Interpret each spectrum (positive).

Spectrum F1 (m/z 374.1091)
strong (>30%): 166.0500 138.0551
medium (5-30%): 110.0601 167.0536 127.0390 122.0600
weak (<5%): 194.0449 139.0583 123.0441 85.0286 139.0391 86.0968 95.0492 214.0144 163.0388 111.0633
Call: Likely DIMBOA + O-Hex, COc1ccc2c(c1)OC(OC1OC(CO)C(O)C(O)C1O)C(=O)N2O or a close isomer (C15H19NO10, [M+H]+). Estimated probability 0.72. Retention 0.7 min.
Structure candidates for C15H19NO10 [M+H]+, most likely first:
- DIMBOA + O-Hex, COc1ccc2c(c1)OC(OC1OC(CO)C(O)C(O)C1O)C(=O)N2O, p=0.72
- COc1ccc2c(c1)ON(O)C(=O)C2OC1OC(CO)C(O)C(O)C1O, p=0.07
- none of these, p=0.21

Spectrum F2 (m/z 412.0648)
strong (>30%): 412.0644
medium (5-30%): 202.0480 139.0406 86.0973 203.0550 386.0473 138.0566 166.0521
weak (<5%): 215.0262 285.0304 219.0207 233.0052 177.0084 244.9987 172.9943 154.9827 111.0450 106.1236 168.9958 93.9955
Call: [M+K]+ of C15H19NO10; a weak lead is DIMBOA + O-Hex, COc1ccc2c(c1)OC(OC1OC(CO)C(O)C(O)C1O)C(=O)N2O or something close to it. Another ion of the same compound would help confirm this. Estimated probability 0.63. Retention 0.7 min.

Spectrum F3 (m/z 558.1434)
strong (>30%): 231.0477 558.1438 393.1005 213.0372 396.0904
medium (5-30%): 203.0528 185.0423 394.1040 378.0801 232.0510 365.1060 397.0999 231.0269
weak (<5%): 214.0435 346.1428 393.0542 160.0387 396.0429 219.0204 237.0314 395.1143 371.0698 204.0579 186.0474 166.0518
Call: Likely formula C21H29NO15 ([M+Na]+, ion C21H29NNaO15+). Estimated probability 0.78. Retention 0.7 min.

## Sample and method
Source: Zea mays
Instrument: Q-Exactive
Preparation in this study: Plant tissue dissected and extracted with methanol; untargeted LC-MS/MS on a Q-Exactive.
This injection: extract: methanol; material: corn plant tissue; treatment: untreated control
Title: Corn-Bacillus Interaction V
Accession: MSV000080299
